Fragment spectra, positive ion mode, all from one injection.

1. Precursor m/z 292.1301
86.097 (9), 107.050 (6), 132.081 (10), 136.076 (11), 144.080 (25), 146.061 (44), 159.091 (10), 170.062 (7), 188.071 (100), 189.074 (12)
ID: Tentatively NC(CO)C(=O)NC(Cc1c[nH]c2ccccc12)C(=O)O or a related isomer (C14H17N3O4, [M+H]+). Class: Carboxylic acids and derivatives. (p = 0.57). tR 143 s.
Structure candidates for C14H17N3O4 [M+H]+, most likely first: NC(CO)C(=O)NC(Cc1c[nH]c2ccccc12)C(=O)O (57%) | not listed (43%)
Annotated peaks: m/z 86.097 C5H12N+ | m/z 107.050 C7H7O+ | m/z 132.081 C9H10N+ | m/z 136.076 C8H10NO+ | m/z 144.080 C10H10N+ | m/z 146.061 C9H8NO+ | m/z 159.091 C10H11N2+ | m/z 188.071 C11H10NO2+

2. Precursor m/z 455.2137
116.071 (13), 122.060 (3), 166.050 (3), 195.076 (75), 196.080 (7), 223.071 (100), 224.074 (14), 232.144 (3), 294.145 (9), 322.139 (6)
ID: Best ion formula, uncertain: C20H31N4O8+. This spectrum alone may not be enough to confirm it. (p = 0.61). tR 150 s.
Annotated peaks: m/z 116.071 C5H10NO2+ | m/z 195.076 C9H11N2O3+ | m/z 223.071 C10H11N2O4+ | m/z 294.145 C14H20N3O4+ | m/z 322.139 C15H20N3O5+

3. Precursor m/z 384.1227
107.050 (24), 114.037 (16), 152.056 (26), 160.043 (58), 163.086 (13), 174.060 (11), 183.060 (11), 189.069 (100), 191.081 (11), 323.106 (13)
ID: Tentatively amoxicilloic acid, CC1(C)SC(C(NC(=O)C(N)c2ccc(O)cc2)C(=O)O)NC1C(=O)O or a related isomer (C16H21N3O6S, [M+H]+). (p = 0.58). tR 39 s.
Structure candidates for C16H21N3O6S [M+H]+, most likely first: amoxicilloic acid, CC1(C)SC(C(NC(=O)C(N)c2ccc(O)cc2)C(=O)O)NC1C(=O)O (58%) | not listed (42%)
Annotated peaks: m/z 107.050 C7H7O+ | m/z 114.037 C5H8NS+ | m/z 152.056 C4H10NO5+ | m/z 160.043 C6H10NO2S+ | m/z 163.086 C9H11N2O+ | m/z 174.060 C7H12NO2S+ | m/z 183.060 C8H11N2OS+ | m/z 191.081 C10H11N2O2+ | m/z 323.106 C15H19N2O4S+ (loss of CH3NO2)

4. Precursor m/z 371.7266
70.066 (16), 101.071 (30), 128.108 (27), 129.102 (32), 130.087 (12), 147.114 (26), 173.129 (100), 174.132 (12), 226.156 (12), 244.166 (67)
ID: Fragments with one fitting formula: 130.087 C6H12NO2+, 129.102 C6H13N2O+, 101.071 C4H9N2O+, 70.066 C4H8N+. No formula scored well. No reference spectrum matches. tR 160 s.

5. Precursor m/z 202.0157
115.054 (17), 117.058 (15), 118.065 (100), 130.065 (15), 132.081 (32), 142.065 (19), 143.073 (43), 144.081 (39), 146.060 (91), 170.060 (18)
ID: No formula scored well. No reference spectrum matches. tR 92 s.

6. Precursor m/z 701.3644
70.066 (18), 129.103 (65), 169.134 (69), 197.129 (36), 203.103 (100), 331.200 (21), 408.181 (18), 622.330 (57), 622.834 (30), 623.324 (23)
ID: Fragments with one fitting formula: 169.134 C9H17N2O+, 129.103 C6H13N2O+, 70.066 C4H8N+. No formula scored well. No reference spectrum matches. tR 169 s.

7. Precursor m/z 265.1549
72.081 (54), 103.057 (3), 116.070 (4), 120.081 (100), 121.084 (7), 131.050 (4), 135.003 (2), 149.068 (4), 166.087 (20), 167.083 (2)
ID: C14H21N2O3+; most likely C14H20N2O3 as [M+H]+. No structure assigned. Class: Carboxylic acids and derivatives. (p = 0.99). tR 163 s.
Structure candidates for C14H20N2O3 [M+H]+, most likely first: Valylphenylalanine, CC(C)C(N)C(=O)NC(Cc1ccccc1)C(=O)O (10%) | not listed (90%)
Annotated peaks: m/z 72.081 C4H10N+ | m/z 120.081 C8H10N+ | m/z 166.087 C9H12NO2+ (loss of C5H9NO)

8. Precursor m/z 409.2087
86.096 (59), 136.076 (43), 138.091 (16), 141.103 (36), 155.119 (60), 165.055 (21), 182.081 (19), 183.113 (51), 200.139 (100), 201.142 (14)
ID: Tentatively Asn-Leu-Tyr, CC(C)CC(NC(=O)C(N)CC(N)=O)C(=O)NC(Cc1ccc(O)cc1)C(=O)O or a related isomer (C19H28N4O6, [M+H]+). Class: Polypeptides. (p = 0.52). tR 173 s.
Structure candidates for C19H28N4O6 [M+H]+, most likely first: Asn-Leu-Tyr, CC(C)CC(NC(=O)C(N)CC(N)=O)C(=O)NC(Cc1ccc(O)cc1)C(=O)O (42%) | Asn-Ile-Tyr, CCC(C)C(NC(=O)C(N)CC(N)=O)C(=O)NC(Cc1ccc(O)cc1)C(=O)O (10%) | not listed (48%)
Annotated peaks: m/z 86.096 C5H12N+ | m/z 136.076 C8H10NO+ | m/z 138.091 C8H12NO+ | m/z 141.103 C7H13N2O+ | m/z 155.119 C8H15N2O+ | m/z 165.055 C9H9O3+ | m/z 182.081 C9H12NO3+ | m/z 183.113 C9H15N2O2+ | m/z 200.139 C9H18N3O2+

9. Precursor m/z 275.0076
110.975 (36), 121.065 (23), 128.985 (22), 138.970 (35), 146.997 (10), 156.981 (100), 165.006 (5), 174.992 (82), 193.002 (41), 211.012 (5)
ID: Reads as metal adduct ion. (p = 0.84). tR 22 s.

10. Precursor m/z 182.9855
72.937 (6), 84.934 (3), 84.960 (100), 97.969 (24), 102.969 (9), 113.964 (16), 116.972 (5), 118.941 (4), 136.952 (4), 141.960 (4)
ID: Reads as inorganic or metal-containing ion. (p = 0.80). tR 11 s.

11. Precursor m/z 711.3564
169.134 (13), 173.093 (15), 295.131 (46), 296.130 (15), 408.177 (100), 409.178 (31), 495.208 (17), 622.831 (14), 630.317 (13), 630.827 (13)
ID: Fragments with one fitting formula: 173.093 C7H13N2O3+, 169.134 C9H17N2O+. No formula scored well. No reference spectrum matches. tR 174 s.

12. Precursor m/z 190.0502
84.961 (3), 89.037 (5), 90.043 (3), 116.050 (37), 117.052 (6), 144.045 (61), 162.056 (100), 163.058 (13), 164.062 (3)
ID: Likely Kynurenic acid, O=C(O)c1cc(=O)c2ccccc2[nH]1 (C10H7NO3, [M+H]+). Class: Quinolines and derivatives. (p = 0.78). tR 145 s.
Structure candidates for C10H7NO3 [M+H]+, most likely first: Kynurenic acid, O=C(O)c1cc(=O)c2ccccc2[nH]1 (78%) | 8-hydroxy-2-quinolinecarboxylic acid, O=C(O)c1ccc2cccc(O)c2n1 (5%) | not listed (17%)
Annotated peaks: m/z 116.050 C8H6N+ (loss of C2H2O3) | m/z 144.045 C9H6NO+ (loss of CH2O2) | m/z 162.056 C9H8NO2+ (loss of CO)

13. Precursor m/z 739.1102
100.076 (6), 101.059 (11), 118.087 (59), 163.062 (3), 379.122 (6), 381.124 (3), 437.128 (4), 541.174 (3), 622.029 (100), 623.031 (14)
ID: Fragments with one fitting formula: 118.087 C5H12NO2+, 100.076 C5H10NO+. Ranked ion formulas (unconfirmed): C21H33N4O21P2+ 0.22. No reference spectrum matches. tR 18 s.

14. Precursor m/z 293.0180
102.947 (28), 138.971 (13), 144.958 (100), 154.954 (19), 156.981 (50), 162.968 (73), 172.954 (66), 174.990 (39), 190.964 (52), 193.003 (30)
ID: Reads as inorganic or metal-containing ion. (p = 0.80). tR 23 s.

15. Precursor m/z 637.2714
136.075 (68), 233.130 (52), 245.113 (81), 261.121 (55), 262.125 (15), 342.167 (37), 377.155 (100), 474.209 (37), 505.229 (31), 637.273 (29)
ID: C29H41N4O12+; most likely C29H40N4O12 as [M+H]+. No structure assigned. Class: Carboxylic acids and derivatives. (p = 0.75). tR 43 s.
Annotated peaks: m/z 136.075 C8H10NO+ | m/z 233.130 C13H17N2O2+ | m/z 245.113 C10H17N2O5+ | m/z 342.167 C15H24N3O6+ | m/z 377.155 C15H25N2O9+ | m/z 474.209 C20H32N3O10+ | m/z 637.273 C29H41N4O12+ (precursor)

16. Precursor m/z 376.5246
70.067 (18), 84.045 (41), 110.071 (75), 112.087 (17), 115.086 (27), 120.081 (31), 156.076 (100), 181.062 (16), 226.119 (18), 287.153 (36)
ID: Fragments with one fitting formula: 120.081 C8H10N+, 115.086 C5H11N2O+, 112.087 C5H10N3+, 110.071 C5H8N3+, 84.045 C4H6NO+. No formula scored well. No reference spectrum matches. tR 167 s.

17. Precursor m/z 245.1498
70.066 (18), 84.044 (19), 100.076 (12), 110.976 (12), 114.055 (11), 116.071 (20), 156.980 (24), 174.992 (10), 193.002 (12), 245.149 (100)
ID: Best ion formula, uncertain: C11H21N2O4+. This scan alone may not settle the call. (p = 0.75). tR 21 s.
Annotated peaks: m/z 70.066 C4H8N+ | m/z 84.044 C4H6NO+ | m/z 100.076 C5H10NO+ | m/z 114.055 C5H8NO2+ | m/z 116.071 C5H10NO2+ | m/z 245.149 C11H21N2O4+ (precursor)

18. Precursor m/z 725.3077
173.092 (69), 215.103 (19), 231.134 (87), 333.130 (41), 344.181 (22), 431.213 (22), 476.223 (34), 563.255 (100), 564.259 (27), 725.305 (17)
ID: Best ion formula, uncertain: C29H49N4O17+. (p = 0.71). tR 34 s.
Annotated peaks: m/z 173.092 C7H13N2O3+ | m/z 215.103 C9H15N2O4+ | m/z 231.134 C10H19N2O4+ | m/z 333.130 C13H21N2O8+ | m/z 344.181 C15H26N3O6+ | m/z 476.223 C20H34N3O10+ | m/z 725.305 C29H49N4O17+ (precursor)

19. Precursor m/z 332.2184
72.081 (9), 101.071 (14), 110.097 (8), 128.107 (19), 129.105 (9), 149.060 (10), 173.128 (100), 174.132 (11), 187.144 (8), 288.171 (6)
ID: C15H30N3O5+; most likely C15H29N3O5 as [M+H]+. No structure assigned. Class: Carboxylic acids and derivatives. (p = 0.98). tR 170 s.
Structure candidates for C15H29N3O5 [M+H]+, most likely first: Thr-Val-Ile, CCC(C)C(NC(=O)C(NC(=O)C(N)C(C)O)C(C)C)C(=O)O (19%) | Thr-Val-Leu, CC(C)CC(NC(=O)C(NC(=O)C(N)C(C)O)C(C)C)C(=O)O (17%) | not listed (64%)
Annotated peaks: m/z 72.081 C4H10N+ | m/z 101.071 C4H9N2O+ | m/z 110.097 C7H12N+ | m/z 128.107 C7H14NO+ | m/z 149.060 C9H9O2+ | m/z 173.128 C8H17N2O2+ | m/z 187.144 C9H19N2O2+

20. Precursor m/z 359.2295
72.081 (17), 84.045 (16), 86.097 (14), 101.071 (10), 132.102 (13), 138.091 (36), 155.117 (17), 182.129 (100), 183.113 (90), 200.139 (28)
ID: Tentatively Gln-Val-Leu, CC(C)CC(NC(=O)C(NC(=O)C(N)CCC(N)=O)C(C)C)C(=O)O or a related isomer (C16H30N4O5, [M+H]+). (p = 0.52). tR 166 s.
Structure candidates for C16H30N4O5 [M+H]+, most likely first: Gln-Val-Leu, CC(C)CC(NC(=O)C(NC(=O)C(N)CCC(N)=O)C(C)C)C(=O)O (37%) | Gln-Val-Ile, CCC(C)C(NC(=O)C(NC(=O)C(N)CCC(N)=O)C(C)C)C(=O)O (11%) | not listed (52%)
Annotated peaks: m/z 72.081 C4H10N+ | m/z 84.045 C4H6NO+ | m/z 86.097 C5H12N+ | m/z 101.071 C4H9N2O+ | m/z 132.102 C6H14NO2+ | m/z 138.091 C8H12NO+ | m/z 155.117 C8H15N2O+ | m/z 182.129 C9H16N3O+ | m/z 183.113 C9H15N2O2+ | m/z 200.139 C9H18N3O2+

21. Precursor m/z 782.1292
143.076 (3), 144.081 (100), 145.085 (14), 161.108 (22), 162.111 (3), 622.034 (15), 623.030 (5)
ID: Fragments with one fitting formula: 161.108 C10H13N2+, 144.081 C10H10N+. No formula scored well. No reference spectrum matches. tR 117 s.

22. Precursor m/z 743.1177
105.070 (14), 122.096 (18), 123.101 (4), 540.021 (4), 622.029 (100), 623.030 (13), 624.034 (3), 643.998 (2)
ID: Fragments with one fitting formula: 122.096 C8H12N+, 105.070 C8H9+. No formula scored well. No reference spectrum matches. tR 55 s.

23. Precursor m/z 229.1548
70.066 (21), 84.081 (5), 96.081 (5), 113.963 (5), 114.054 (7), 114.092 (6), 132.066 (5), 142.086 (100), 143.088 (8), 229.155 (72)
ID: [M]+ of C11H21N2O3; best candidate, uncertain: Tmap, CC(C(=O)N1CCCC1C(=O)[O-])[N+](C)(C)C. (p = 0.58). tR 20 s.
Structure candidates for C11H20N2O3 [M]+, most likely first: Tmap, CC(C(=O)N1CCCC1C(=O)[O-])[N+](C)(C)C (58%) | not listed (42%)
Annotated peaks: m/z 70.066 C4H8N+ | m/z 84.081 C5H10N+ | m/z 96.081 C6H10N+ | m/z 114.092 C6H12NO+ | m/z 132.066 C5H10NO3+ (loss of C6H11N) | m/z 142.086 C7H12NO2+ (loss of C4H9NO) | m/z 229.155 C11H21N2O3+ (precursor)

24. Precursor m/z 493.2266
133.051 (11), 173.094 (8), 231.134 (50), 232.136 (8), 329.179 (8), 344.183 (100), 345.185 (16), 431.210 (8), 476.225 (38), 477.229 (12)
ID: Fragments with one fitting formula: 133.051 C6H5N4+. No formula scored well. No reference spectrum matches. tR 32 s.

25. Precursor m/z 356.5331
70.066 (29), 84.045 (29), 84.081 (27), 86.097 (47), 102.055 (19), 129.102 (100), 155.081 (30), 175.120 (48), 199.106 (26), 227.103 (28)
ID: Fragments with one fitting formula: 129.102 C6H13N2O+, 102.055 C4H8NO2+, 86.097 C5H12N+, 84.081 C5H10N+, 70.066 C4H8N+. No formula scored well. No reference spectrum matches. tR 150 s.

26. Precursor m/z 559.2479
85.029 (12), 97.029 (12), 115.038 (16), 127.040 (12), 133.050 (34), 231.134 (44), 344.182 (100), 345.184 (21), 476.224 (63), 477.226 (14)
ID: Fragments with one fitting formula: 97.029 C5H5O2+. No formula scored well. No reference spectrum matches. tR 78 s.

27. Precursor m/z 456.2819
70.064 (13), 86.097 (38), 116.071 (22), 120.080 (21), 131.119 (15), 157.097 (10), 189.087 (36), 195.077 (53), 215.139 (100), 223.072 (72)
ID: Best ion formula, uncertain: C21H38N5O6+. (p = 0.67). tR 168 s.
Annotated peaks: m/z 86.097 C5H12N+ | m/z 116.071 C5H10NO2+ | m/z 120.080 C8H10N+ | m/z 131.119 C6H15N2O+ | m/z 157.097 C7H13N2O2+ | m/z 189.087 C7H13N2O4+ | m/z 195.077 C9H11N2O3+ | m/z 215.139 C10H19N2O3+ | m/z 223.072 C10H11N2O4+

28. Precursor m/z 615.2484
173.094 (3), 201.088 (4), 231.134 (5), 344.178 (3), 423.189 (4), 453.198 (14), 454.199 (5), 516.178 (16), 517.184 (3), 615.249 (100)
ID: Best ion formula, uncertain: C24H40N4NaO13+. (p = 0.54). tR 29 s.
Annotated peaks: m/z 173.094 C10H14NaO+ | m/z 231.134 C10H19N2O4+ | m/z 344.178 C13H27N3NaO6+ | m/z 615.249 C24H40N4NaO13+ (precursor)

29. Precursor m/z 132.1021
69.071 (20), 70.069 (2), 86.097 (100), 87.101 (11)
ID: [M+H]+ of C6H13NO2; probably Isoleucine, CCC(C)C(N)C(=O)O or a near isomer. Class: Carboxylic acids and derivatives. (p = 0.83). tR 24 s.
Structure candidates for C6H13NO2 [M+H]+, most likely first: Isoleucine, CCC(C)C(N)C(=O)O (83%) | not listed (17%)
Annotated peaks: m/z 69.071 C5H9+ (loss of CH5NO2) | m/z 86.097 C5H12N+ (loss of CH2O2)

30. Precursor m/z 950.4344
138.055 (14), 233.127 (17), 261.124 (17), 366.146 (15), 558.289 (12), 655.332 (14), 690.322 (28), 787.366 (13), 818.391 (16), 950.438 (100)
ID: Precursor loses C5H8O4 to 818.391. Fragments with one fitting formula: 138.055 C7H8NO2+. No formula scored well. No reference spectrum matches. tR 172 s.

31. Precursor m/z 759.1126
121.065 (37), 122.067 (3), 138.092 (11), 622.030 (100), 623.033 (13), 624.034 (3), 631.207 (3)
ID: Fragments with one fitting formula: 138.092 C8H12NO+, 121.065 C8H9O+. No formula scored well. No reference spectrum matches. tR 27 s.

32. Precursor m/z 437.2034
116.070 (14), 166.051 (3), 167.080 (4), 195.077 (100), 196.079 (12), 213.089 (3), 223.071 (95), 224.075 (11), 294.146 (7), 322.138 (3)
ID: Best ion formula, uncertain: C20H29N4O7+. (p = 0.58). tR 171 s.
Annotated peaks: m/z 116.070 C5H10NO2+ | m/z 195.077 C9H11N2O3+ | m/z 223.071 C10H11N2O4+ | m/z 294.146 C14H20N3O4+

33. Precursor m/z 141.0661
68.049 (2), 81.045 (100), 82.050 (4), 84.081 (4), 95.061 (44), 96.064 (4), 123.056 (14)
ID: Likely imidazole propionate, O=C(O)CCc1c[nH]cn1 (C6H8N2O2, [M+H]+). Class: Azoles. (p = 0.71). tR 16 s.
Structure candidates for C6H8N2O2 [M+H]+, most likely first: imidazole propionate, O=C(O)CCc1c[nH]cn1 (71%) | not listed (29%)
Annotated peaks: m/z 81.045 C4H5N2+ (piece *Cc1c[nH]cn1) | m/z 95.061 C5H7N2+ (loss of CH2O2) | m/z 123.056 C6H7N2O+ (loss of H2O)

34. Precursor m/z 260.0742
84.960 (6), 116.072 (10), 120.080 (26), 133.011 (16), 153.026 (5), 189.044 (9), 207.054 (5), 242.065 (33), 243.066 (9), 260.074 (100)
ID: Precursor loses H2O to 242.065. Ranked ion formulas (unconfirmed): C14H14NO2S+ 0.64; C8H15NNaO7+ 0.16. Assuming C14H14NO2S+: fragment formulas: 242.065 C14H12NOS+, 133.011 C8H5S+, 120.080 C8H10N+. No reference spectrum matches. tR 164 s.

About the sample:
Organism or sample type: Acinonyx jubatus
Instrument: maXis
Extract: 50% methanol
Material: feces
Treatment: beef-only diet
Method: C18 UHPLC, maXis Q-TOF, positive mode
Title: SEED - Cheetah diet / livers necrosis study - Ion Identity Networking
